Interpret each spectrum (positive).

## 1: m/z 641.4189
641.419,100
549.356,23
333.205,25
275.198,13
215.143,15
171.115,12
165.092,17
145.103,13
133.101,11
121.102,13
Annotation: Fragments with one fitting formula: 133.101 C10H13+, 121.102 C9H13+. No formula scored well. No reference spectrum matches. tR 6.0 min.

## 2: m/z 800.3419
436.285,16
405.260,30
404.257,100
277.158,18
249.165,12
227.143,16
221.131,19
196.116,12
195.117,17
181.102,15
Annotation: No formula scored well. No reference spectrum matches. tR 6.3 min.

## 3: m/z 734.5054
718.483,37
717.480,100 C39H65N4O8+ (loss of NH3)
612.361,28
325.212,8 C17H29N2O4+
297.218,15 C16H29N2O3+
234.109,10 C8H16N3O5+
228.159,16 C12H22NO3+
212.128,8 C11H18NO3+
194.118,25 C11H16NO2+
184.131,9
Annotation: Best ion formula, uncertain: C39H68N5O8+. Estimated probability 0.65. tR 6.9 min.
Ranked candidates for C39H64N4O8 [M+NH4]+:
  Veraguamide E, C#CCCCC1OC(=O)C(C(C)C)N(C)C(=O)C2CCCN2C(=O)C(C(C)CC)OC(=O)C(C(C)CC)N(C)C(=O)C(C(C)CC)NC(=O)C1C 31%
  C#CCCCC1OC(=O)C(C(C)CC)N(C)C(=O)C2CCCN2C(=O)C(C(C)CC)OC(=O)C(C(C)CC)N(C)C(=O)C(C(C)C)NC(=O)C1C 5%
  none of these 64%

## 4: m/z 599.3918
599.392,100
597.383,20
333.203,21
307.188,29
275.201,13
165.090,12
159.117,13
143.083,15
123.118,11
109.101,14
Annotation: Fragments with one fitting formula: 159.117 C12H15+, 123.118 C9H15+, 109.101 C8H13+. No formula scored well. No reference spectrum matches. tR 7.7 min.

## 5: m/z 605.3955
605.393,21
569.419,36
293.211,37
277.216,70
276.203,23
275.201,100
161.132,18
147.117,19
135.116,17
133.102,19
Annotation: Precursor loses HCl to 569.419. Fragments with one fitting formula: 161.132 C12H17+, 147.117 C11H15+, 135.116 C10H15+, 133.102 C10H13+. No formula scored well. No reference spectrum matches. tR 8.4 min.

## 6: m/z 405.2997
405.301,100 C25H41O4+ (precursor)
327.230,19 C22H31O2+ (loss of C3H10O2)
313.251,40 C22H33O+ (loss of C3H8O3)
295.240,12 C22H31+ (loss of C3H10O4)
187.145,10
175.148,11 C13H19+
161.133,13 C12H17+
159.116,19 C12H15+
145.099,15
131.086,11 C10H11+
Annotation: Ion C25H41O4+, likely [M+H]+ of C25H40O4; structure open. Estimated probability 0.80. tR 7.5 min.

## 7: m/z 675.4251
675.421,38 C42H59O7+ (precursor)
657.413,23 C42H57O6+ (loss of H2O)
225.127,15 C16H17O+
215.143,24 C15H19O+
159.119,15
149.096,100 C10H13O+
137.097,17
135.080,22 C9H11O+
121.101,16 C9H13+
109.102,65 C8H13+
Annotation: Ion C42H59O7+, likely [M+H]+ of C42H58O7; structure open. Class: Prenol lipids. Estimated probability 0.87. tR 6.7 min.
Ranked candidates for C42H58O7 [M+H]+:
  CC(=O)OC1CC(C)(C)C(=C=CC(=CC=CC(C)=CC=CC=C(C)C=CC=C(C)C(=O)CC23OC2(C)CC(O)CC3(C)C)CO)C(C)(O)C1 9%
  CC(=O)OCC(C=C=C1C(C)(C)CC(O)CC1(C)O)=CC=CC(C)=CC=CC=C(C)C=CC=C(C)C(=O)CC12OC1(C)CC(O)CC2(C)C (in silico) 3%
  none of these 88%

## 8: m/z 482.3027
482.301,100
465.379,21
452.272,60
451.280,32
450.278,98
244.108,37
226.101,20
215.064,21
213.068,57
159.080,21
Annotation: Precursor loses CH4O to 450.278. No formula scored well. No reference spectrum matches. tR 6.4 min.

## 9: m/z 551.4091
551.409,67 C36H55O4+ (precursor)
549.247,18
277.215,18 C18H29O2+
266.183,33
265.178,100 C16H25O3+
209.119,12
171.117,16 C13H15+
169.100,17
145.103,16
135.079,48 C9H11O+
Annotation: Best ion formula, uncertain: C36H55O4+. Estimated probability 0.58. tR 6.8 min.

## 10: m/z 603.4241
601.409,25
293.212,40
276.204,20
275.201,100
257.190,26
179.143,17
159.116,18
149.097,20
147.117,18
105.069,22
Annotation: Fragments with one fitting formula: 147.117 C11H15+, 105.069 C8H9+. No formula scored well. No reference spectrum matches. tR 8.0 min.

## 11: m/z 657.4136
641.418,52
581.399,59 C40H53O3+ (loss of C2H4O3)
411.268,35 C30H35O+
355.241,26 C27H31+
213.127,28 C15H17O+
159.080,25 C11H11O+
157.101,30 C12H13+
147.079,27 C10H11O+
135.080,28 C9H11O+
109.101,100 C8H13+
Annotation: Best ion formula, uncertain: C42H57O6+. Estimated probability 0.58. tR 8.4 min.

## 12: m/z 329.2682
312.259,13
311.258,63 C19H35O3+ (loss of H2O)
238.225,18
237.221,100 C16H29O+ (loss of C3H8O3)
219.210,63 C16H27+ (loss of C3H10O4)
177.164,12 C13H21+ (loss of C6H16O4)
163.148,11 C12H19+ (loss of C7H18O4)
149.132,19 C11H17+ (loss of C8H20O4)
135.116,14 C10H15+ (loss of C9H22O4)
123.116,13 C9H15+
Annotation: Probably MG 16:1, C19H36O4, as [M+H]+. Estimated probability 0.77. tR 6.9 min.

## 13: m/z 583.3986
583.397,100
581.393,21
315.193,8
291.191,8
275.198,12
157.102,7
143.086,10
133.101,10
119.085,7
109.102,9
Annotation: Fragments with one fitting formula: 157.102 C12H13+, 143.086 C11H11+, 133.101 C10H13+, 109.102 C8H13+. No formula scored well. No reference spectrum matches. tR 8.5 min.

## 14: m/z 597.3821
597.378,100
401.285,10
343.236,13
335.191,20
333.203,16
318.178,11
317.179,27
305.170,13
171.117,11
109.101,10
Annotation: Fragments with one fitting formula: 171.117 C13H15+, 109.101 C8H13+. No formula scored well. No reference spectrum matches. tR 7.5 min.

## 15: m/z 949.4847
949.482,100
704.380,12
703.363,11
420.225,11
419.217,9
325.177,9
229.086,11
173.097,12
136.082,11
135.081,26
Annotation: Fragments with one fitting formula: 135.081 C9H11O+. No formula scored well. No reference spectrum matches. tR 8.6 min.

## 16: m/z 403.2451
403.245,100 C22H36NaO5+ (precursor)
401.266,12
311.236,27
199.148,8 C15H19+
161.132,8 C12H17+
161.093,10 C9H14NaO+
159.116,7 C12H15+
145.101,8 C11H13+
129.070,8 C10H9+
119.085,11 C9H11+
Annotation: Best ion formula, uncertain: C22H36NaO5+. Estimated probability 0.58. tR 7.1 min.

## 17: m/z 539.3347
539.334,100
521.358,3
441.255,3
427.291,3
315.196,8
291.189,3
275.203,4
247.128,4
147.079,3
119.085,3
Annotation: Best ion formula, uncertain: C31H48NaO6+. tR 7.8 min.

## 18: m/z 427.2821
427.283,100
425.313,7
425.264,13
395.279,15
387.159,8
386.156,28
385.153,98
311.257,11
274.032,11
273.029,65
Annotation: The ion is C25H40NaO4+. This ion alone may not settle the call. Much of the strong signal is not assigned to this ion. tR 7.5 min.

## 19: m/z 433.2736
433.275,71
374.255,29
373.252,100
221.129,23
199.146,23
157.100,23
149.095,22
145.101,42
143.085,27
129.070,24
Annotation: Precursor loses C2H4O2 to 373.252. Fragments with one fitting formula: 157.100 C12H13+, 145.101 C11H13+, 143.085 C11H11+, 129.070 C10H9+. No formula scored well. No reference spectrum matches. tR 7.4 min.

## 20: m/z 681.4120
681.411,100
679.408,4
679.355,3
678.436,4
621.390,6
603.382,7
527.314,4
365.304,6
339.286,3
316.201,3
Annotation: Precursor loses C2H4O2 to 621.390. No formula scored well. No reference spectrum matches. tR 8.7 min.

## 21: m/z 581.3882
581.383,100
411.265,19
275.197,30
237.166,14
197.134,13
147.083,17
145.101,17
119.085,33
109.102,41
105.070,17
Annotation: Fragments with one fitting formula: 145.101 C11H13+, 119.085 C9H11+, 109.102 C8H13+, 105.070 C8H9+. No formula scored well. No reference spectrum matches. tR 8.1 min.

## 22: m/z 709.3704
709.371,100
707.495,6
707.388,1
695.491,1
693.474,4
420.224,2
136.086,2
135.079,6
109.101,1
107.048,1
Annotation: Fragments with one fitting formula: 136.086 C7H10N3+, 109.101 C8H13+. No formula scored well. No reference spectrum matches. tR 7.1 min.

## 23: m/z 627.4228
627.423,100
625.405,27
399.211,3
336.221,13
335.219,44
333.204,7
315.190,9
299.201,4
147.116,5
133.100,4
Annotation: Formula candidates: C33H59N2O9+ 0.10. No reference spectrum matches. tR 8.4 min.

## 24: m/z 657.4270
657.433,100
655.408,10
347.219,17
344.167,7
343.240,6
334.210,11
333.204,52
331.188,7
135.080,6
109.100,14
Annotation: No formula scored well. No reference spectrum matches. tR 7.5 min.

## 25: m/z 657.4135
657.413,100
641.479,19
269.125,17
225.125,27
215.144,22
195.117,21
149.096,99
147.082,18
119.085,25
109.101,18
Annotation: Fragments with one fitting formula: 119.085 C9H11+, 109.101 C8H13+. No formula scored well. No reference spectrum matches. tR 6.9 min.

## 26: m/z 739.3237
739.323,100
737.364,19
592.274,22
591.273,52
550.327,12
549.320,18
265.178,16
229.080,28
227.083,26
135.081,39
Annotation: Fragments with one fitting formula: 135.081 C9H11O+. No formula scored well. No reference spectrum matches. tR 7.8 min.

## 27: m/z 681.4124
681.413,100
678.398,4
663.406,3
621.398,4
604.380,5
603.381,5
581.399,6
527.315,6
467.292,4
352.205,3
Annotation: No formula scored well. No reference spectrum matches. tR 8.2 min.

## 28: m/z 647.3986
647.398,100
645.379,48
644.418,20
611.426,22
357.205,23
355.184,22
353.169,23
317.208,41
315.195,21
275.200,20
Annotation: No formula scored well. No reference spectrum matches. tR 8.7 min.

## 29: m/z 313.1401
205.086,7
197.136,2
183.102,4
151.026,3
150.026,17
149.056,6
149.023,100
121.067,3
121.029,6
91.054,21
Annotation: Formula candidates: C14H21N2O6+ 0.71. Top candidate: [M+H]+ of C14H20N2O6. Assuming C14H21N2O6+: peaks explained: 205.086 C12H13O3+, 149.056 C4H9N2O4+, 149.023 C8H5O3+, 121.029 C7H5O2+, 91.054 C7H7+. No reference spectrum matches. tR 6.1 min.

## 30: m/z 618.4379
293.211,85 C18H29O3+
291.196,100 C18H27O3+
276.203,50
275.201,92 C18H27O2+
223.129,17
179.142,18
161.133,23 C12H17+
149.096,35 C10H13O+
133.099,20
131.086,19 C10H11+
Annotation: Best ion formula, uncertain: C36H60NO7+. Estimated probability 0.68. tR 8.5 min.

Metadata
Organism or sample type: Cyanobacteria
Instrument: maXis
Project: Cyanobacteria Plate 32 33 34
Keywords: cyanobacterial extracts
